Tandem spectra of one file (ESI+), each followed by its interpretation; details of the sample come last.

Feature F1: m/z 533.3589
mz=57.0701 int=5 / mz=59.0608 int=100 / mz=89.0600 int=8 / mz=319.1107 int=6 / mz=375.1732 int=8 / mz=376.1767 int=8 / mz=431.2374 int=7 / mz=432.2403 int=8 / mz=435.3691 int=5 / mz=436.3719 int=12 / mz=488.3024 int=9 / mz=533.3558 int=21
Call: Ranked ion formulas (unconfirmed): C30H49N2O6+ (62% of fragment height). The spectrum may be mixed. Eluted at 0.9 min. Collision energy 35.

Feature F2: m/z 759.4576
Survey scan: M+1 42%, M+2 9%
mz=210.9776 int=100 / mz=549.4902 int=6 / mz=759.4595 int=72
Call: Tentative composition C38H73KO10P+. Eluted at 1.0 min. Collision energy 35.
Peaks: 759.4595 C38H73KO10P+ (precursor); 549.4902 C35H65O4+; 210.9776 C3H9KO6P+

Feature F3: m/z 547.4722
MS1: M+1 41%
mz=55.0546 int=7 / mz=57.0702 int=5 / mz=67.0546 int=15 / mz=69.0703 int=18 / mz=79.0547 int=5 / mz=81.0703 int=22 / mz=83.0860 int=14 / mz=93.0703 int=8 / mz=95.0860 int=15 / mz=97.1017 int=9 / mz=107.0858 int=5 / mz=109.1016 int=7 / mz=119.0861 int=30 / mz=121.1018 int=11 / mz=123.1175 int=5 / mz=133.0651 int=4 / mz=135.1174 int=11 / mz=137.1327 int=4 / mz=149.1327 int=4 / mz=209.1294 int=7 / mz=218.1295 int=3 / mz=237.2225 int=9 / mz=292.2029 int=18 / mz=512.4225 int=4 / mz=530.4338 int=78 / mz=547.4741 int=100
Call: Tentative composition C35H63O4+. Eluted at 1.0 min. Collision energy 35.
Peaks: 547.4741 C35H63O4+ (precursor); 237.2225 C16H29O+; 149.1327 C11H17+; 137.1327 C10H17+; 135.1174 C10H15+; 133.0651 C9H9O+; 123.1175 C9H15+; 121.1018 C9H13+; 119.0861 C9H11+; 109.1016 C8H13+; 107.0858 C8H11+; 97.1017 C7H13+; 95.0860 C7H11+; 93.0703 C7H9+; 83.0860 C6H11+; 81.0703 C6H9+; 79.0547 C6H7+; 69.0703 C5H9+; 67.0546 C5H7+; 57.0702 C4H9+; 55.0546 C4H7+

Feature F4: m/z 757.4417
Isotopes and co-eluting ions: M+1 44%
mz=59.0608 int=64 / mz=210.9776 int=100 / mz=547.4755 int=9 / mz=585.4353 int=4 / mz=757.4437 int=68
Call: Tentative composition C38H71KO10P+. Eluted at 1.0 min. Collision energy 35.
Peaks: 757.4437 C38H71KO10P+ (precursor); 547.4755 C35H63O4+; 210.9776 C3H9KO6P+

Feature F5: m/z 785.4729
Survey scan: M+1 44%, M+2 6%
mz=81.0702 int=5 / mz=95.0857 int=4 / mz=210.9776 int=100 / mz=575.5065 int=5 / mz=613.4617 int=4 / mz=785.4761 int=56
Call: Tentative composition C40H75KO10P+. Eluted at 1.0 min. Collision energy 35.
Peaks: 785.4761 C40H75KO10P+ (precursor); 575.5065 C37H67O4+; 210.9776 C3H9KO6P+; 95.0857 C7H11+; 81.0702 C6H9+

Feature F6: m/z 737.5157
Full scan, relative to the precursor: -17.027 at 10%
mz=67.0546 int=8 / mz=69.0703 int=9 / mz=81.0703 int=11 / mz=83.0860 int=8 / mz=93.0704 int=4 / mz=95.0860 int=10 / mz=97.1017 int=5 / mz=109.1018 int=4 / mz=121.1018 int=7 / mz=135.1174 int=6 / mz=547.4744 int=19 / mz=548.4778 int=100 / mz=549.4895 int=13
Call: Ion formula C38H75NO10P+; adduct and structure open. What was isolated is the M+1 isotope of that ion. Eluted at 1.0 min. Collision energy 35.

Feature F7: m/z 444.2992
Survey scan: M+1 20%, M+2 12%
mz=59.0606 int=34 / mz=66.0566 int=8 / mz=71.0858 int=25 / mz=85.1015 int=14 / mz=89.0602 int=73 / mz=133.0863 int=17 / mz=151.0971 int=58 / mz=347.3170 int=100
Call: Likely formula C20H42O7S ([M+NH4]+, ion C20H46NO7S+). Likely class: Organic sulfuric acids and derivatives. Eluted at 0.9 min. Collision energy 35.
Possible structures for C20H42O7S [M+NH4]+ (probability): 2-[2-(2-tetradecoxyethoxy)ethoxy]ethyl hydrogen sulfate, CCCCCCCCCCCCCCOCCOCCOCCOS(=O)(=O)O (49%); none of these (51%)
Peaks: 347.3170 C20H43O4+; 151.0971 C6H15O4+; 133.0863 C6H13O3+; 89.0602 C4H9O2+; 85.1015 C6H13+; 71.0858 C5H11+

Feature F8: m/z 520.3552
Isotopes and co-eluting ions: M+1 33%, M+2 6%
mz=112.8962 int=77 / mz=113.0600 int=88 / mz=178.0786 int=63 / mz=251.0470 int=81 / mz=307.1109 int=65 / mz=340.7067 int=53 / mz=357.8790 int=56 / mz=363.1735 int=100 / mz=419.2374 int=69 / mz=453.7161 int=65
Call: Tentative composition C30H51NO4P+. A better scan would help confirm this. Eluted at 1.0 min. Collision energy 35.
Peaks: 419.2374 C24H36O4P+; 363.1735 C20H28O4P+; 307.1109 C16H20O4P+; 251.0470 C12H12O4P+

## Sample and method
Sample origin: Vibrio cholerae
Instrument: Thermo Fusion Orbitrap
This injection: strain: N16961 background; material: bacterial cells; method: hilic pos; sample source: Bacterial origin; factor: mutanat
Study: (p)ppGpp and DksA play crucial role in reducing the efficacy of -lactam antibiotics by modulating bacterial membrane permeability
